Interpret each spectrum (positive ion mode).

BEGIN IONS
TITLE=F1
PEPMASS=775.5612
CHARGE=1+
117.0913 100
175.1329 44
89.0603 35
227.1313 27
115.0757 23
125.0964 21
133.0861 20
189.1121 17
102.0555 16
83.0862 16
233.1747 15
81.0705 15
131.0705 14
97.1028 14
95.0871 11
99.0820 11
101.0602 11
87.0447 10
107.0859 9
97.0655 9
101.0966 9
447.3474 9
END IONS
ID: By mass alone: 131.0705 C6H11O3+, 125.0964 C8H13O+, 117.0913 C6H13O2+, 115.0757 C6H11O2+, 107.0859 C8H11+, 102.0555 C4H8NO2+, 101.0966 C6H13O+, 101.0602 C5H9O2+, 97.0655 C6H9O+, 89.0603 C4H9O2+, 87.0447 C4H7O2+, 83.0862 C6H11+, 81.0705 C6H9+. Commonly read as 89.0603 (polyethylene glycol unit), though other structures fit. No formula scored well. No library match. tR 5.0 min.

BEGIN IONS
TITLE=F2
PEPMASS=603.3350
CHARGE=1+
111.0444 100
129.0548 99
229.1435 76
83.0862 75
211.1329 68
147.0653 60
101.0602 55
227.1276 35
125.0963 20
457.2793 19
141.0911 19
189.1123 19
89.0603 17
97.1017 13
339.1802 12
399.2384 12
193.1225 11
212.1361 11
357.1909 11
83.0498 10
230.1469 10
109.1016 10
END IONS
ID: Neutral losses: C6H10O4 to 457.2793. By mass alone: 141.0911 C8H13O2+, 129.0548 C6H9O3+, 125.0963 C8H13O+, 111.0444 C6H7O2+, 109.1016 C8H13+, 101.0602 C5H9O2+, 97.1017 C7H13+, 89.0603 C4H9O2+, 83.0862 C6H11+, 83.0498 C5H7O+. Commonly read as 89.0603 (polyethylene glycol unit), though other structures fit. Ranked ion formulas (unconfirmed): C34H51O7S+ (score 0.36, explains 94%); C28H52NaO12+ (score 0.21, explains 91%). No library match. tR 5.0 min.

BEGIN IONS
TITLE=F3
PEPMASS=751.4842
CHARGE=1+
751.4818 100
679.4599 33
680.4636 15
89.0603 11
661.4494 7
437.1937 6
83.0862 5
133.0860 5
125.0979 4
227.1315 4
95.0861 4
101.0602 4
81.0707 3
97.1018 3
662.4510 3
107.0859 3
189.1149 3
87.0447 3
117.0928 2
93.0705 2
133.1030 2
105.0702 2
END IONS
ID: Tentative composition C36H72NaO14+. This ion alone may not settle the call. Estimated probability 0.61. tR 5.0 min.
Fragment ions: 81.0707 C6H9+ | 83.0862 C6H11+ | 87.0447 C4H7O2+ | 89.0603 C4H9O2+ | 93.0705 C7H9+ | 95.0861 C7H11+ | 97.1018 C7H13+ | 101.0602 C5H9O2+ | 105.0702 C8H9+ | 107.0859 C8H11+ | 661.4494 C33H66NaO11+ | 679.4599 C33H68NaO12+ | 751.4818 C36H72NaO14+ (precursor)

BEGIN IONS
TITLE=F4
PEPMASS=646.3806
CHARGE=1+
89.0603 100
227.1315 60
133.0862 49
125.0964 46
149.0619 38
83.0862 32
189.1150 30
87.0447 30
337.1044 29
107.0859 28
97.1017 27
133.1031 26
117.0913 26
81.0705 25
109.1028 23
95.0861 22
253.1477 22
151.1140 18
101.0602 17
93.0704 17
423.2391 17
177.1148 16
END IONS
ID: Tentative composition C32H56NO12+. This ion alone may not settle the call. Estimated probability 0.58. tR 5.0 min.
Fragment ions: 81.0705 C6H9+ | 83.0862 C6H11+ | 87.0447 C4H7O2+ | 89.0603 C4H9O2+ | 93.0704 C7H9+ | 95.0861 C7H11+ | 97.1017 C7H13+ | 101.0602 C5H9O2+ | 107.0859 C8H11+ | 117.0913 C6H13O2+ | 125.0964 C8H13O+ | 177.1148 C11H15NO+• | 189.1150 C12H15NO+• | 227.1315 C15H17NO+• | 423.2391 C23H35O7+

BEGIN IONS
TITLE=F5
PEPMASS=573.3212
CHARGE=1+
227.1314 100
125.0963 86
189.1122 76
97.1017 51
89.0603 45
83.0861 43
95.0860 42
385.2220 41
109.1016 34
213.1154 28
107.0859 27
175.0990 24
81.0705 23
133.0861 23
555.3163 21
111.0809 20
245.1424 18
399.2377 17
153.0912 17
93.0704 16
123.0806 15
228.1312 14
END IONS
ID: By mass alone: 125.0963 C8H13O+, 123.0806 C8H11O+, 111.0809 C7H11O+, 109.1016 C8H13+, 107.0859 C8H11+, 97.1017 C7H13+, 95.0860 C7H11+, 93.0704 C7H9+, 89.0603 C4H9O2+, 83.0861 C6H11+, 81.0705 C6H9+. Commonly read as 89.0603 (polyethylene glycol unit), though other structures fit. No formula scored well. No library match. tR 5.0 min.

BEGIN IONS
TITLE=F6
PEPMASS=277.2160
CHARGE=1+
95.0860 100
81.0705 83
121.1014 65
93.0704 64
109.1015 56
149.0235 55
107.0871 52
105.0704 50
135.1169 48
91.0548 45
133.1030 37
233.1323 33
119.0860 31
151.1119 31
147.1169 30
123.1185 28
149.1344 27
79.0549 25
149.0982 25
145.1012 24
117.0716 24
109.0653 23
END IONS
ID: Ranked ion formulas (unconfirmed): C18H29O2+ (score 0.55, explains 68%). Assuming C18H29O2+: assigned ions: 151.1119 C10H15O+, 147.1169 C11H15+, 145.1012 C11H13+, 135.1169 C10H15+, 121.1014 C9H13+, 119.0860 C9H11+, 109.1015 C8H13+, 109.0653 C7H9O+, 105.0704 C8H9+, 95.0860 C7H11+, 93.0704 C7H9+, 91.0548 C7H7+, 81.0705 C6H9+, 79.0549 C6H7+. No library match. tR 5.0 min.

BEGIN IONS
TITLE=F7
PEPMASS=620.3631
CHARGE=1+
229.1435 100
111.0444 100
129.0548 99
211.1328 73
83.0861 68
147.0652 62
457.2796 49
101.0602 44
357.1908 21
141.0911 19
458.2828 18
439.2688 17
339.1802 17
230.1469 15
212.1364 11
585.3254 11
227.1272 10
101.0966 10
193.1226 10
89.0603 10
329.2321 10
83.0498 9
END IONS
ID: Likely formula C30H50O12 ([M+NH4]+, ion C30H54NO12+). Estimated probability 0.83. tR 5.0 min.
Possible structures for C30H50O12 [M+NH4]+ (probability): O=C(O)CCCCC(=O)OCCCCCCOC(=O)CCCCC(=O)OCCCCCCOC(=O)CCCCC(=O)O (in silico): 21% | not listed: 79%
Fragment ions: 83.0498 C5H7O+ | 83.0861 C6H11+ | 89.0603 C4H9O2+ | 101.0602 C5H9O2+ | 101.0966 C6H13O+ | 111.0444 C6H7O2+ | 129.0548 C6H9O3+ | 141.0911 C8H13O2+ | 147.0652 C6H11O4+ | 193.1226 C12H17O2+ | 211.1328 C12H19O3+ | 229.1435 C12H21O4+ | 329.2321 C18H33O5+ | 339.1802 C18H27O6+ | 357.1908 C18H29O7+ | 439.2688 C24H39O7+ | 457.2796 C24H41O8+

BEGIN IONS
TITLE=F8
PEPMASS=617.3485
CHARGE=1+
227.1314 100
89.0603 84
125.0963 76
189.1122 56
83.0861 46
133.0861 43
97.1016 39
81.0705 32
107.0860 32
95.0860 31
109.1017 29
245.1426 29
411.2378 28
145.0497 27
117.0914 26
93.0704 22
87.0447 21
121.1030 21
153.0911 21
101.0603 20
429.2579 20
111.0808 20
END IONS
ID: By mass alone: 125.0963 C8H13O+, 117.0914 C6H13O2+, 111.0808 C7H11O+, 109.1017 C8H13+, 107.0860 C8H11+, 101.0603 C5H9O2+, 97.1016 C7H13+, 95.0860 C7H11+, 93.0704 C7H9+, 89.0603 C4H9O2+, 87.0447 C4H7O2+, 83.0861 C6H11+, 81.0705 C6H9+. Commonly read as 89.0603 (polyethylene glycol unit), though other structures fit. No formula scored well. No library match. tR 5.0 min.

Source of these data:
Listed for the study as a whole: Homo sapiens, environmental samples
Mass spectrometer: Orbitrap (Q-Exactive)
Study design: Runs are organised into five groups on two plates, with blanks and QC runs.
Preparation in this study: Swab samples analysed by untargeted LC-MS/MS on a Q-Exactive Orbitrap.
Material: swab
